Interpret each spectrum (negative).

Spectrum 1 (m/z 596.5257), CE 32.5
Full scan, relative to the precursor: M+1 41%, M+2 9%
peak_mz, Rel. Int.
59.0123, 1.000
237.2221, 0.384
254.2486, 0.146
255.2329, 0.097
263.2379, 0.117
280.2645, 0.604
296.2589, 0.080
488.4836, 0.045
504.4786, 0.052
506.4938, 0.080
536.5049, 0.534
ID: The ion is C36H70NO5-. Class: Sphingolipids. tR 3.3 min.
Peaks:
- m/z 536.5049 C34H66NO3-
- m/z 506.4938 C33H64NO2-
- m/z 504.4786 C33H62NO2-
- m/z 488.4836 C33H62NO-
- m/z 296.2589 C18H34NO2-
- m/z 280.2645 C18H34NO-
- m/z 263.2379 C18H31O-
- m/z 255.2329 C16H31O2-
- m/z 254.2486 C16H32NO-
- m/z 237.2221 C16H29O-

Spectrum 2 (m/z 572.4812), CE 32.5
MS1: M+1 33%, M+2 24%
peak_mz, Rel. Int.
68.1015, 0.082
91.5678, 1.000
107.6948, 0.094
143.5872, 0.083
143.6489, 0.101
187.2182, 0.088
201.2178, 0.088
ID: The ion is C34H67ClNO3-. Another ion of the same compound would help confirm this. Some main peaks are unassigned, so the spectrum may be mixed. tR 3.3 min.

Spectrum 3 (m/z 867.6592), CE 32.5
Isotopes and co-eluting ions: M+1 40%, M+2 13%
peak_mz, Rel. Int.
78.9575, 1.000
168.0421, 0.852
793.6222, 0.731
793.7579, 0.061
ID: The ion is C49H92N2O8P-. Class: Sphingolipids. tR 3.3 min.
Peaks:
- m/z 793.6222 C46H86N2O6P-
- m/z 168.0421 C4H11NO4P-

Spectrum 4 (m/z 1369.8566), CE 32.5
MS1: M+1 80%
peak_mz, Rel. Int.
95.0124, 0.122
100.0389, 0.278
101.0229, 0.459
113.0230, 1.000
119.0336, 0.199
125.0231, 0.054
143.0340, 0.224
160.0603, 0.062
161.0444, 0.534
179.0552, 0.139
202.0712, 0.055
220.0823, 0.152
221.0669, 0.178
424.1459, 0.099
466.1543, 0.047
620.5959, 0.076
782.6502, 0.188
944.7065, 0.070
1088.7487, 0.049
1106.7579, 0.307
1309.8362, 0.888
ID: Best ion formula, uncertain: C68H125N2O25-. tR 3.3 min.
Peaks:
- m/z 1309.8362 C66H121N2O23-
- m/z 1106.7579 C58H108NO18-
- m/z 1088.7487 C58H106NO17-
- m/z 424.1459 C16H26NO12-
- m/z 221.0669 C8H13O7-
- m/z 220.0823 C8H14NO6-
- m/z 202.0712 C8H12NO5-
- m/z 179.0552 C6H11O6-
- m/z 161.0444 C6H9O5-
- m/z 143.0340 C6H7O4-

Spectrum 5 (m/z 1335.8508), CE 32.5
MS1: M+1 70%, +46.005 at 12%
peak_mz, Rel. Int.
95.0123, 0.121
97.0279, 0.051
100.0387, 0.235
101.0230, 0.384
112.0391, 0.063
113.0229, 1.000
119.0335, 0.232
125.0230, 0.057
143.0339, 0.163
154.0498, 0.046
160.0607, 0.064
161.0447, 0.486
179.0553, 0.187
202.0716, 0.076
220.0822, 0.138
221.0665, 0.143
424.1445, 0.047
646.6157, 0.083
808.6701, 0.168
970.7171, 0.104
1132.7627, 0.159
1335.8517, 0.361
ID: Best ion formula, uncertain: C68H123N2O23-. tR 3.3 min.

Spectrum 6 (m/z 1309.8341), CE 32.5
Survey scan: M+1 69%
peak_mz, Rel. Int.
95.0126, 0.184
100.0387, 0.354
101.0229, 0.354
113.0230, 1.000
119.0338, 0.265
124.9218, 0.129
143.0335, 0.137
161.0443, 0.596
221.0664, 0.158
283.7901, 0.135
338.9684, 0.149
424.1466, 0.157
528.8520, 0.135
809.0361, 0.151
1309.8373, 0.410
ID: The ion is C66H121N2O23-. tR 3.4 min.

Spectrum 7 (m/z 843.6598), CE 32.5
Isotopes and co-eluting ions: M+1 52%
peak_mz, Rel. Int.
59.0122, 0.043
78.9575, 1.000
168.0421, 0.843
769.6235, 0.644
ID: Best ion formula, uncertain: C47H92N2O8P-. Class: Sphingolipids. tR 3.4 min.
Peaks:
- m/z 769.6235 C44H86N2O6P-
- m/z 168.0421 C4H11NO4P-

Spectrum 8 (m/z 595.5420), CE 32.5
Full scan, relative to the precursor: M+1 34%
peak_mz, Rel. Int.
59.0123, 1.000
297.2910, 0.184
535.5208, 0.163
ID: C36H71N2O4-; most likely C34H68N2O2 as [M+CH3COO]-. No structure assigned. Some main peaks are unassigned, so the spectrum may be mixed. tR 3.4 min.

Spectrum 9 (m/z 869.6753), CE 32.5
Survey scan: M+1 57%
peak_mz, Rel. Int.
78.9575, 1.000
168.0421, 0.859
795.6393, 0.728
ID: The ion is C49H94N2O8P-. Class: Sphingolipids. tR 3.4 min.
Peaks:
- m/z 795.6393 C46H88N2O6P-
- m/z 168.0421 C4H11NO4P-

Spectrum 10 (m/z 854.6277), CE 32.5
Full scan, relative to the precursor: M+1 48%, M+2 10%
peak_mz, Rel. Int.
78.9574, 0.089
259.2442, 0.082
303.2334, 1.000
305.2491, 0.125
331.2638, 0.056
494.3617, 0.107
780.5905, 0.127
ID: Probably PC O-38:4, C46H86NO7P, as [M+CH3COO]-. tR 3.4 min.
Peaks:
- m/z 780.5905 C45H83NO7P-
- m/z 494.3617 C25H53NO6P-
- m/z 331.2638 C22H35O2-
- m/z 305.2491 C20H33O2-
- m/z 303.2334 C20H31O2-

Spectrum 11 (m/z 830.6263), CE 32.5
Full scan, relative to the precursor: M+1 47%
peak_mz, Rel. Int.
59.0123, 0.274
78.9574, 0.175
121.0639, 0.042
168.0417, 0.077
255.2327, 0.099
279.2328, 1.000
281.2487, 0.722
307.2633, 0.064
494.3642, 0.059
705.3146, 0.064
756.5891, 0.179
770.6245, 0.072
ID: C46H89NO9P-; most likely C44H86NO7P as [M+CH3COO]-. No structure assigned. Class: Glycerophospholipids. tR 3.4 min.
Peaks:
- m/z 756.5891 C43H83NO7P-
- m/z 307.2633 C20H35O2-
- m/z 281.2487 C18H33O2-
- m/z 279.2328 C18H31O2-
- m/z 255.2327 C16H31O2-

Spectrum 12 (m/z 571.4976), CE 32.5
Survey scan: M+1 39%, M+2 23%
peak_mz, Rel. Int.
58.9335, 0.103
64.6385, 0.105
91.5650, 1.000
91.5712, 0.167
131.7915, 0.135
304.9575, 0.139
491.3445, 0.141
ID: The ion is C34H68ClN2O2-. Another ion of the same compound would help confirm this. Some main peaks are unassigned, so the spectrum may be mixed. tR 3.4 min.

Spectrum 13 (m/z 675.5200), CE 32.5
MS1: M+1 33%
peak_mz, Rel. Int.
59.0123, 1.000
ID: Best ion formula, uncertain: C41H71O7-. This scan alone may not settle the call. Some main peaks are unassigned, so the spectrum may be mixed. tR 3.4 min.

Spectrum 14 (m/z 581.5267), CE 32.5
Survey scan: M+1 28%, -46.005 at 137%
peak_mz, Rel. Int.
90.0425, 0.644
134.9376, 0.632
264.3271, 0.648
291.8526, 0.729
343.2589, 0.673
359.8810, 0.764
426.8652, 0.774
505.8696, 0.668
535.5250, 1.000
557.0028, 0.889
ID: Best ion formula, uncertain: C35H69N2O4-. This scan alone may not settle the call. Some main peaks are unassigned, so the spectrum may be mixed. tR 3.4 min.

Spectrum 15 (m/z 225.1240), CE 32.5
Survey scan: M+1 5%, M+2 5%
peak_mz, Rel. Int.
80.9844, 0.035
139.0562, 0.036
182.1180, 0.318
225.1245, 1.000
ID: C11H17N2O3-; most likely C11H18N2O3 as [M-H]-. No structure assigned. Class: Diazines. This scan alone may not settle the call. tR 3.4 min.
Peaks:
- m/z 225.1245 C11H17N2O3- precursor
- m/z 182.1180 C10H16NO2-
Ranked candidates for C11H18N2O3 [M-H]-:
- 0.24 pentobarbital, CCCC(C)C1(CC)C(=O)NC(=O)NC1=O
- 0.18 Amobarbital, CCC1(CCC(C)C)C(=O)N=C(O)NC1=O
- 0.05 5-ethyl-5-pentan-3-yl-1,3-diazinane-2,4,6-trione, CCC(CC)C1(CC)C(=O)NC(=O)NC1=O
- 0.05 5-ethyl-5-pentyl-1,3-diazinane-2,4,6-trione, CCCCCC1(CC)C(=O)NC(=O)NC1=O
- 0.03 5-butyl-5-propyl-1,3-diazinane-2,4,6-trione, CCCCC1(CCC)C(=O)NC(=O)NC1=O
- 0.45 other

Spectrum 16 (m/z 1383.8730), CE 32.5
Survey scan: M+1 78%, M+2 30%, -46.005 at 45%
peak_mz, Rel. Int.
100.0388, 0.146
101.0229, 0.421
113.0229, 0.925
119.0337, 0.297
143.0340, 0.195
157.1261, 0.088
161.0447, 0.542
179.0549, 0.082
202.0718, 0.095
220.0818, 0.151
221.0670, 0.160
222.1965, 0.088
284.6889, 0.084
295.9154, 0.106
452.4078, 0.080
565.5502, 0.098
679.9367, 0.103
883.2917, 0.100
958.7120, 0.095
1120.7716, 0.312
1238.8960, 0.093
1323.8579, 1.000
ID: Best ion formula, uncertain: C69H127N2O25-. The call may need more than this one scan. tR 3.4 min.

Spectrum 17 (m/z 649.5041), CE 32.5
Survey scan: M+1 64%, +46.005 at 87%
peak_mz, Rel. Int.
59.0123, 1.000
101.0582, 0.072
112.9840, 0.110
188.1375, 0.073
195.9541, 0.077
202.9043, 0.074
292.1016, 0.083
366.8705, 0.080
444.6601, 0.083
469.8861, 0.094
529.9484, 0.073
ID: Best ion formula, uncertain: C39H69O7-. This scan alone may not settle the call. Some main peaks are unassigned, so the spectrum may be mixed. tR 3.4 min.

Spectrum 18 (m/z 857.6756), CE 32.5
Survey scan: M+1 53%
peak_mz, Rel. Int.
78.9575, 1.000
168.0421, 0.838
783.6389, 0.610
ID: The ion is C48H94N2O8P-. Class: Sphingolipids. tR 3.4 min.
Peaks:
- m/z 783.6389 C45H88N2O6P-
- m/z 168.0421 C4H11NO4P-

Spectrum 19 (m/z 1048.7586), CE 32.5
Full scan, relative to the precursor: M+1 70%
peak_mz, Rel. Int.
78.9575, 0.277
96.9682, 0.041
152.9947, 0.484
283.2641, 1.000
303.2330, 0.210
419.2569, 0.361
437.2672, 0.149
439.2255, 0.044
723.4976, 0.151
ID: Best ion formula, uncertain: C58H108NNaO11P-. Another ion of the same compound would help confirm this. tR 3.4 min.
Peaks:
- m/z 723.4976 C41H72O8P-
- m/z 303.2330 C20H31O2-
- m/z 283.2641 C18H35O2-

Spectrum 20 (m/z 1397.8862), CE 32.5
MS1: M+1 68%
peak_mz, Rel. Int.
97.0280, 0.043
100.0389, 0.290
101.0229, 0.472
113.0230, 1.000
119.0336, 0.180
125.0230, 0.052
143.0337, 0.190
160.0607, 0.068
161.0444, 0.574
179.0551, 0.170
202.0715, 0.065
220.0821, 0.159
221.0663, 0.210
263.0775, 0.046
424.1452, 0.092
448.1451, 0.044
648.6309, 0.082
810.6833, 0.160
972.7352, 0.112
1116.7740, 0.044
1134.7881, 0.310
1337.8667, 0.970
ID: C70H129N2O25-; most likely C68H126N2O23 as [M+CH3COO]-. No structure assigned. tR 3.4 min.
Peaks:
- m/z 1337.8667 C68H125N2O23-
- m/z 1134.7881 C60H112NO18-
- m/z 972.7352 C54H102NO13-
- m/z 448.1451 C18H26NO12-
- m/z 424.1452 C16H26NO12-
- m/z 263.0775 C10H15O8-
- m/z 221.0663 C8H13O7-
- m/z 220.0821 C8H14NO6-
- m/z 202.0715 C8H12NO5-
- m/z 179.0551 C6H11O6-
- m/z 161.0444 C6H9O5-
- m/z 160.0607 C6H10NO4-

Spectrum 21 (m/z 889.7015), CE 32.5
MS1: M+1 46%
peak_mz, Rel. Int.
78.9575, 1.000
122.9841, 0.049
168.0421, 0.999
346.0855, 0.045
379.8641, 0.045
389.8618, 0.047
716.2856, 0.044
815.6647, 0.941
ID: The ion is C49H98N2O9P-. Class: Sphingolipids. tR 3.4 min.
Peaks:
- m/z 815.6647 C46H92N2O7P-
- m/z 168.0421 C4H11NO4P-

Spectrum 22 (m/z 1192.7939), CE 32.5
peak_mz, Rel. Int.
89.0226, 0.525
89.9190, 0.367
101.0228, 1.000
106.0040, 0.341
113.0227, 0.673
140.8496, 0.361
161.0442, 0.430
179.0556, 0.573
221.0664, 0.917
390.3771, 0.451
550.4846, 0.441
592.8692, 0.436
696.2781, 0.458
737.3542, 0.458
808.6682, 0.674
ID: The ion is C62H114NO20-. This scan alone may not settle the call. Some main peaks are unassigned, so the spectrum may be mixed. tR 3.4 min.

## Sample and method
Sample origin: Homo sapiens
MS platform: Thermo Q Exactive Orbitrap
Material: whole blood
Method: reversed-phase C18, negative mode
Extract: methanol
Clinical group: maple syrup urine disease
This injection: chromatography: Reversed phase; Phenomenex Kinetex C18 (30 x 2.1mm,1.7um); disease state: MSUD
Project: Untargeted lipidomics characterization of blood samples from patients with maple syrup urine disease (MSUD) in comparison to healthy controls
